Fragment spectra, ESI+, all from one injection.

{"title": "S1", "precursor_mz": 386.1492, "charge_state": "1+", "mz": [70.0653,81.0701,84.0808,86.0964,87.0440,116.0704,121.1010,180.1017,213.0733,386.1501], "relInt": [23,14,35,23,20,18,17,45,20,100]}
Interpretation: Low-mass fragments fit 116.0704 C5H10NO2+, 87.0440 C4H7O2+, 86.0964 C5H12N+, 84.0808 C5H10N+, 81.0701 C6H9+, 70.0653 C4H8N+. Eluted at 2.9 min.

{"title": "S2", "precursor_mz": 626.4209, "charge_state": "1+", "mz": [70.0654,72.0811,84.0808,86.0965,115.0865,116.0703,180.1016,227.1746,298.2122,626.4202], "relInt": [84,34,51,100,44,24,22,35,26,29], "ann": ["C4H8N+","C4H10N+","C5H10N+","C5H12N+","C5H11N2O+","C5H10NO2+","C10H14NO2+","C12H23N2O2+","C15H28N3O3+","precursor"]}
Interpretation: The ion is C30H56N7O7+. Class: Carboxylic acids and derivatives. This scan alone may not settle the call. Eluted at 3.3 min.

{"title": "S3", "precursor_mz": 331.1892, "charge_state": "1+", "mz": [81.0701,95.0854,100.1119,149.0596,162.0550,180.0654,239.1792,285.1843,286.1875,313.1177], "relInt": [15,14,27,38,24,56,19,100,25,16], "ann": ["C6H9+","C7H11+","","C9H9O2+","","","C18H23+","C19H25O2+","",""]}
Interpretation: C20H27O4+; most likely C20H26O4 as [M+H]+. No structure assigned. Eluted at 3.3 min.

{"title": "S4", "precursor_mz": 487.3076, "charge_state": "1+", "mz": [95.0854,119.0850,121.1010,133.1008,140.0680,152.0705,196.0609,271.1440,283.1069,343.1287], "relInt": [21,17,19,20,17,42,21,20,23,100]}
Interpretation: Low-mass fragments fit 133.1008 C10H13+, 119.0850 C9H11+, 95.0854 C7H11+. Eluted at 3.4 min.

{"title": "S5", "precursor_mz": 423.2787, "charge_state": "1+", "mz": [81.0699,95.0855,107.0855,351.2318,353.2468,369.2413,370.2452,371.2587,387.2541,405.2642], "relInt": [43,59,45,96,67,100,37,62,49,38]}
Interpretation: Low-mass fragments fit 107.0855 C8H11+, 95.0855 C7H11+, 81.0699 C6H9+. Eluted at 3.4 min.

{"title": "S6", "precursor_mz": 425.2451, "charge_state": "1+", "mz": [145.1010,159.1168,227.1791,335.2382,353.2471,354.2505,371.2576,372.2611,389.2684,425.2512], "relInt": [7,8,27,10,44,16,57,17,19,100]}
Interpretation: Mass differences fit HCl to 389.2684. Low-mass fragments fit 159.1168 C12H15+, 145.1010 C11H13+. Eluted at 3.6 min.

{"title": "S7", "precursor_mz": 401.2747, "charge_state": "1+", "mz": [58.0655,67.0546,70.0654,81.0700,95.0855,109.1011,121.1010,364.3040,382.3149,401.2771], "relInt": [14,17,59,36,33,22,16,48,24,100], "ann": ["C3H8N+","C5H7+","C4H8N+","C6H9+","C7H11+","C8H13+","","","","precursor"]}
Interpretation: C22H38N2NaO3+; most likely C22H38N2O3 as [M+Na]+. No structure assigned. Another ion of the same compound would help confirm this. Eluted at 3.9 min.

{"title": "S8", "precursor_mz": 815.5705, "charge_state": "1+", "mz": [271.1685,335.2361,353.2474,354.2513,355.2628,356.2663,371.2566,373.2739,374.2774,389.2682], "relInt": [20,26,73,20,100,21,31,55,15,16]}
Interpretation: Unassigned. Eluted at 4.0 min.

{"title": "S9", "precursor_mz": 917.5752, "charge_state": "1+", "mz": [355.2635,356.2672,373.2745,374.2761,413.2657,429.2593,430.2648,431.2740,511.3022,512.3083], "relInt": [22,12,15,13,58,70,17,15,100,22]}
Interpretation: No annotation. Eluted at 4.0 min.

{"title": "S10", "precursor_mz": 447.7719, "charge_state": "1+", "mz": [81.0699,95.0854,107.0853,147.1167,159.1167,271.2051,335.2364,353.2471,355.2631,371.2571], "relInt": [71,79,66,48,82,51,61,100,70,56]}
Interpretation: Low-mass fragments fit 159.1167 C12H15+, 147.1167 C11H15+, 107.0853 C8H11+, 95.0854 C7H11+, 81.0699 C6H9+. Eluted at 4.1 min.

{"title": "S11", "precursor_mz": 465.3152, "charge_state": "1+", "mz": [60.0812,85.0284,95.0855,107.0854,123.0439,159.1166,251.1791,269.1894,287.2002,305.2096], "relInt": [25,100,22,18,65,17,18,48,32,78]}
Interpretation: Ranked ion formulas (unconfirmed): C26H45N2O3S+ (92% of fragment height). Low-mass fragments fit 159.1166 C12H15+, 107.0854 C8H11+, 95.0855 C7H11+, 85.0284 C4H5O2+, 60.0812 C3H10N+. Eluted at 4.1 min.

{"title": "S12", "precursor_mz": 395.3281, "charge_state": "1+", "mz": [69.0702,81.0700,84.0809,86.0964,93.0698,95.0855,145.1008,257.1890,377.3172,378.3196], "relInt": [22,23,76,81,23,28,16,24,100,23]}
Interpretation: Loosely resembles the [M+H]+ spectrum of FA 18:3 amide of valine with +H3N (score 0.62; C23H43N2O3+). Ranked ion formulas (unconfirmed): C23H43N2O3+ (90% of fragment height). Top candidate: [M+H]+ of C23H42N2O3. If C23H43N2O3+: main product ions: 377.3172 C23H41N2O2+, 145.1008 C11H13+, 95.0855 C7H11+, 93.0698 C7H9+, 86.0964 C5H12N+, 84.0809 C5H10N+, 81.0700 C6H9+, 69.0702 C5H9+. Mass differences fit H2O to 377.3172. Eluted at 4.2 min.

{"title": "S13", "precursor_mz": 555.3118, "charge_state": "1+", "mz": [59.0496,81.0699,95.0854,107.0855,120.0803,149.0961,275.0733,277.0887,278.0934,555.3085], "relInt": [6,5,5,5,5,5,11,100,11,24], "ann": ["C3H7O+","C6H9+","C7H11+","C8H11+","","C10H13O+","C9H16NaO8+","C9H18NaO8+","","precursor"]}
Interpretation: C27H48NaO10+; most likely C27H48O10 as [M+Na]+. No structure assigned. Eluted at 4.4 min.

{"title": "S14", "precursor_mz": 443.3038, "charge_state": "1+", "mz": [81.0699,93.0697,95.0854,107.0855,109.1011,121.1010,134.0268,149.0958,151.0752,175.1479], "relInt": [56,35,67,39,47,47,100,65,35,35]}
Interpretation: Low-mass fragments fit 109.1011 C8H13+, 107.0855 C8H11+, 95.0854 C7H11+, 93.0697 C7H9+, 81.0699 C6H9+. Eluted at 4.4 min.

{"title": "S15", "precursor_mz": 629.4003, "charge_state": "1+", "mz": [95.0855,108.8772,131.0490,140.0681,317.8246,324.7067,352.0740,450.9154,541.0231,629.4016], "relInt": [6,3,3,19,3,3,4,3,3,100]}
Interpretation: The ion is C35H58NaO8+. Another ion of the same compound would help confirm this. Eluted at 4.5 min.

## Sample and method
Organism: Mus musculus
Acquired on: Q Exactive
Method: C18 UHPLC, Q Exactive, positive mode
Strain: C57BL/6N
Material: feces
Title: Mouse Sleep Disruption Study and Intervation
